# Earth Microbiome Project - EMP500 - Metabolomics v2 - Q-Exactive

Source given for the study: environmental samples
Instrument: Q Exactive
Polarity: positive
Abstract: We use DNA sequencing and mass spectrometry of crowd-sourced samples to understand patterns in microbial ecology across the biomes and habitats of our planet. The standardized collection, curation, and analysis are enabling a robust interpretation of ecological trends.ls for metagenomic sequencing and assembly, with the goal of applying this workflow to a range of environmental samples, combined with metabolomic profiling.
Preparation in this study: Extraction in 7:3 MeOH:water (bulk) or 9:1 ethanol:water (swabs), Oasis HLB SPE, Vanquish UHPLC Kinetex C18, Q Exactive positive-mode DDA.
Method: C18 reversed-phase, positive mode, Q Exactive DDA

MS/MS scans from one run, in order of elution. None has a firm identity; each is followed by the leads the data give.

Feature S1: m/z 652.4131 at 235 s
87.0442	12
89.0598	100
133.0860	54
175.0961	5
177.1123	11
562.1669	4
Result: [M+NH4]+ of C28H58O15, probably HO-PEG14-OH, OCCOCCOCCOCCOCCOCCOCCOCCOCCOCCOCCOCCOCCOCCO. Likely class: Organooxygen compounds.
Peak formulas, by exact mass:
- 177.1123 = C8H17O4+ (piece *CCOCCOCCOCCO)
- 175.0961 = C8H15O4+
- 89.0598 = C4H9O2+ (piece *CCOCCO)
- 87.0442 = C4H7O2+
Ranked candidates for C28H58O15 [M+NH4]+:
- HO-PEG14-OH, OCCOCCOCCOCCOCCOCCOCCOCCOCCOCCOCCOCCOCCOCCO, p=0.85
- something else, p=0.15

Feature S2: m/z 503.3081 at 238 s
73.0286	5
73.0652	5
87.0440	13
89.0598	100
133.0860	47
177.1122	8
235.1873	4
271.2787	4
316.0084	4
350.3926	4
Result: Small ions: 89.0598 C4H9O2+, 87.0440 C4H7O2+. Possible markers: 89.0598 (polyethylene glycol unit). Ranked ion formulas (unconfirmed): C22H47O12+ (75% of fragment height). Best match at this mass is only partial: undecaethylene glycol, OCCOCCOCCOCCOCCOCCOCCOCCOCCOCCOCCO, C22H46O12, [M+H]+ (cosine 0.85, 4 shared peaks).

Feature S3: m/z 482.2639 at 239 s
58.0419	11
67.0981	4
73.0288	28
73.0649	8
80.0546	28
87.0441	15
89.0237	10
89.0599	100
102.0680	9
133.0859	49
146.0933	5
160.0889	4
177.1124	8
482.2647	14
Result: Small ions: 89.0599 C4H9O2+, 89.0237 C3H5O3+, 87.0441 C4H7O2+, 73.0649 C4H9O+, 73.0288 C3H5O2+. Possible markers: 89.0599 (polyethylene glycol unit).

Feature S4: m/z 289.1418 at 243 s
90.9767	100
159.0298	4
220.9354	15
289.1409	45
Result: Best ion formula, uncertain: C15H22NaO4+. This scan alone may not settle the call. Some main peaks are unassigned, so the spectrum may be mixed.

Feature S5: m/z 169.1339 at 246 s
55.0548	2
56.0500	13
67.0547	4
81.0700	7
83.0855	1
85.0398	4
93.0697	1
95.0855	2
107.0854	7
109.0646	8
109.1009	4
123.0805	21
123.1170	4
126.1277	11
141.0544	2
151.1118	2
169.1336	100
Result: Likely formula C9H16N2O ([M+H]+, ion C9H17N2O+).
Peak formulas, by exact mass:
- 169.1336 = C9H17N2O+ precursor
- 126.1277 = C8H16N+ (HNCO lost)
- 123.0805 = C8H11O+ (CH6N2 lost)
- 109.1009 = C8H13+ (CH4N2O lost)
- 109.0646 = C7H9O+ (C2H8N2 lost)
- 107.0854 = C8H11+ (CH6N2O lost)
- 95.0855 = C7H11+ (C2H6N2O lost)
- 93.0697 = C7H9+ (C2H8N2O lost)
- 85.0398 = C3H5N2O+ (C6H12 lost)
- 83.0855 = C6H11+ (C3H6N2O lost)
- 81.0700 = C6H9+ (C3H8N2O lost)
- 67.0547 = C5H7+ (C4H10N2O lost)
- 56.0500 = C3H6N+ (C6H11NO lost)
- 55.0548 = C4H7+ (C5H10N2O lost)

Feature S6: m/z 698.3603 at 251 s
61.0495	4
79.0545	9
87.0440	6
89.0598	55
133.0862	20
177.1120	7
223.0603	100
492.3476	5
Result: Small ions: 89.0598 C4H9O2+, 87.0440 C4H7O2+, 79.0545 C6H7+. Possible markers: 89.0598 (polyethylene glycol unit).

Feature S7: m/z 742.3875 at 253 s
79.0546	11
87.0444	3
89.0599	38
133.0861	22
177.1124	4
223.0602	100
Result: Small ions: 89.0599 C4H9O2+, 79.0546 C6H7+. Possible markers: 89.0599 (polyethylene glycol unit).

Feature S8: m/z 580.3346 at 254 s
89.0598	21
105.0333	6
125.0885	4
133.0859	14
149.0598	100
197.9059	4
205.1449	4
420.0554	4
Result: [M+NH4]+ of C27H46O12, probably O=C(OCCOCCOCCOCCOCCOCCOCCOCCOCCOCCO)c1ccccc1. Likely class: Benzene and substituted derivatives.
Peak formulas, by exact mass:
- 149.0598 = C9H9O2+ (piece *CCOC(=O)c1ccccc1)
- 105.0333 = C7H5O+ benzoyl
- 89.0598 = C4H9O2+ (piece *CCOCCO)
Ranked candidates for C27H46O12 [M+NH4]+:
- O=C(OCCOCCOCCOCCOCCOCCOCCOCCOCCOCCO)c1ccccc1, p=0.71
- something else, p=0.29

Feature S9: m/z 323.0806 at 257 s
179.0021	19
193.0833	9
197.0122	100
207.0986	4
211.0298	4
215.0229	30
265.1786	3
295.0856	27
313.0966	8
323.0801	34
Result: Reads as metal adduct ion.

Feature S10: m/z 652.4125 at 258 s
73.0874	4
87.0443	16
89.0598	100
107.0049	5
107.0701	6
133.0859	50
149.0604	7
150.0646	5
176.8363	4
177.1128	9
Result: [M+NH4]+ of C28H58O15, probably HO-PEG14-OH, OCCOCCOCCOCCOCCOCCOCCOCCOCCOCCOCCOCCOCCOCCO. Likely class: Organooxygen compounds.
Peak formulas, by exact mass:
- 177.1128 = C8H17O4+ (piece *CCOCCOCCOCCO)
- 149.0604 = C9H9O2+
- 107.0701 = C4H11O3+ (piece *OCCOCCO)
- 89.0598 = C4H9O2+ (piece *CCOCCO)
- 87.0443 = C4H7O2+
Ranked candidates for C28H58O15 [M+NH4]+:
- HO-PEG14-OH, OCCOCCOCCOCCOCCOCCOCCOCCOCCOCCOCCOCCOCCOCCO, p=0.85
- something else, p=0.15

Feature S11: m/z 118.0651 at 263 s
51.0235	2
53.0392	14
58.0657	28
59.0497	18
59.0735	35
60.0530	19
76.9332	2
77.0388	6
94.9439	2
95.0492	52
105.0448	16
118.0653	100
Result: The ion is C8H8N+. This scan alone may not settle the call.

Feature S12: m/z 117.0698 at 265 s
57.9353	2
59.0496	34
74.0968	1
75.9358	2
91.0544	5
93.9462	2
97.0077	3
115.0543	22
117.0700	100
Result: The ion is C9H9+. This scan alone may not settle the call.

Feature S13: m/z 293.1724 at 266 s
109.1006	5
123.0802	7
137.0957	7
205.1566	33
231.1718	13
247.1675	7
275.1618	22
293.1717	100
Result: Likely formula C15H26O4 ([M+Na]+, ion C15H26NaO4+).
Peak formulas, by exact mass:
- 293.1717 = C15H26NaO4+ precursor
- 275.1618 = C15H24NaO3+ (H2O lost)
- 247.1675 = C14H24NaO2+ (CH2O2 lost)
- 231.1718 = C14H24NaO+ (CH2O3 lost)
- 205.1566 = C12H22NaO+ (C3H4O3 lost)
- 137.0957 = C9H13O+ (C6H13NaO3 lost)
- 123.0802 = C8H11O+ (C7H15NaO3 lost)
- 109.1006 = C8H13+ (C7H13NaO4 lost)

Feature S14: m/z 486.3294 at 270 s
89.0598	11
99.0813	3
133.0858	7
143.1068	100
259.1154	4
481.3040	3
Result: [M+NH4]+ of C22H44O10; best candidate, uncertain: CCCCCC(=O)OCCOCCOCCOCCOCCOCCOCCOCCO. Likely class: Fatty Acyls.
Peak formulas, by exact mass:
- 143.1068 = C8H15O2+
- 89.0598 = C4H9O2+
Ranked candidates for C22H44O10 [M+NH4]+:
- CCCCCC(=O)OCCOCCOCCOCCOCCOCCOCCOCCO, p=0.51
- something else, p=0.49

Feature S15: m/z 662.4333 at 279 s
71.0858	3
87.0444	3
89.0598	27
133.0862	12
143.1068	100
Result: [M+NH4]+ of C30H60O14, probably CCCCCC(=O)OCCOCCOCCOCCOCCOCCOCCOCCOCCOCCOCCOCCO. Likely class: Fatty Acyls.
Peak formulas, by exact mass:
- 143.1068 = C8H15O2+ (piece *CCOC(=O)CCCCC)
- 89.0598 = C4H9O2+ (piece *CCOCCO)
Ranked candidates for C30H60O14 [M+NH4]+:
- CCCCCC(=O)OCCOCCOCCOCCOCCOCCOCCOCCOCCOCCOCCOCCO, p=0.74
- something else, p=0.26

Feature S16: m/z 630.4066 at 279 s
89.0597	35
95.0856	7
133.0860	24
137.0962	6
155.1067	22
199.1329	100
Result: Best ion formula, uncertain: C29H60NO13+.
Peak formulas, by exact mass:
- 199.1329 = C11H19O3+
- 155.1067 = C9H15O2+
- 137.0962 = C9H13O+
- 95.0856 = C7H11+
- 89.0597 = C4H9O2+

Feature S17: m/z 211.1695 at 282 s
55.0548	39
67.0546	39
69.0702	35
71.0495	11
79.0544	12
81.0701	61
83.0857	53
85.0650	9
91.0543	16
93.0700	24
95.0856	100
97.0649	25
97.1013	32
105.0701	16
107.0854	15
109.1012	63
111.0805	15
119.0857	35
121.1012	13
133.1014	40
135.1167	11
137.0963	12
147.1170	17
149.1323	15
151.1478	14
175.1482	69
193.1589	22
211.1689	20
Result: Likely the lipid FA 13:1;O (C13H24O3, [M+H-H2O]+).
Peak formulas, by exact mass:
- 211.1689 = C13H23O2+ precursor
- 193.1589 = C13H21O+ (H2O lost)
- 175.1482 = C13H19+ (2 H2O lost)
- 151.1478 = C11H19+ (C2H4O2 lost)
- 149.1323 = C11H17+ (C2H6O2 lost)
- 147.1170 = C11H15+ (C2H8O2 lost)
- 137.0963 = C9H13O+ (C4H10O lost)
- 135.1167 = C10H15+ (C3H8O2 lost)
- 121.1012 = C9H13+ (C4H10O2 lost)
- 111.0805 = C7H11O+ (C6H12O lost)
- 109.1012 = C8H13+ (C5H10O2 lost)
- 107.0854 = C8H11+ (C5H12O2 lost)
- 105.0701 = C8H9+ (C5H14O2 lost)
- 97.1013 = C7H13+ (C6H10O2 lost)
- 97.0649 = C6H9O+ (C7H14O lost)
- 95.0856 = C7H11+ (C6H12O2 lost)
- 93.0700 = C7H9+ (C6H14O2 lost)
- 91.0543 = C7H7+ (C6H16O2 lost)
- 85.0650 = C5H9O+ (C8H14O lost)
- 83.0857 = C6H11+ (C7H12O2 lost)
- 81.0701 = C6H9+ (C7H14O2 lost)
- 79.0544 = C6H7+ (C7H16O2 lost)
- 71.0495 = C4H7O+ (C9H16O lost)
- 69.0702 = C5H9+ (C8H14O2 lost)
- 67.0546 = C5H7+ (C8H16O2 lost)
- 55.0548 = C4H7+ (C9H16O2 lost)

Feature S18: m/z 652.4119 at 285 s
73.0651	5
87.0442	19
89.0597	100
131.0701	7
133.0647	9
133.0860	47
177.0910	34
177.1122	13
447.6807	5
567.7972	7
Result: [M+NH4]+ of C28H58O15, probably HO-PEG14-OH, OCCOCCOCCOCCOCCOCCOCCOCCOCCOCCOCCOCCOCCOCCO. Likely class: Organooxygen compounds.
Peak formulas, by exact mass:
- 177.1122 = C8H17O4+ (piece *CCOCCOCCOCCO)
- 177.0910 = C11H13O2+
- 133.0647 = C9H9O+
- 131.0701 = C6H11O3+
- 89.0597 = C4H9O2+ (piece *CCOCCO)
- 87.0442 = C4H7O2+
- 73.0651 = C4H9O+
Ranked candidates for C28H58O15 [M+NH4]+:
- HO-PEG14-OH, OCCOCCOCCOCCOCCOCCOCCOCCOCCOCCOCCOCCOCCOCCO, p=0.83
- something else, p=0.17

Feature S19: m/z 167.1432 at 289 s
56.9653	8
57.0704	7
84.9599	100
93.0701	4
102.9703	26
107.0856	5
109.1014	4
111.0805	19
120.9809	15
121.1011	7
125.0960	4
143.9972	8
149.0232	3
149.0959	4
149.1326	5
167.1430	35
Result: Likely formula C11H18O ([M+H]+, ion C11H19O+). Some main peaks are unassigned, so the spectrum may be mixed.
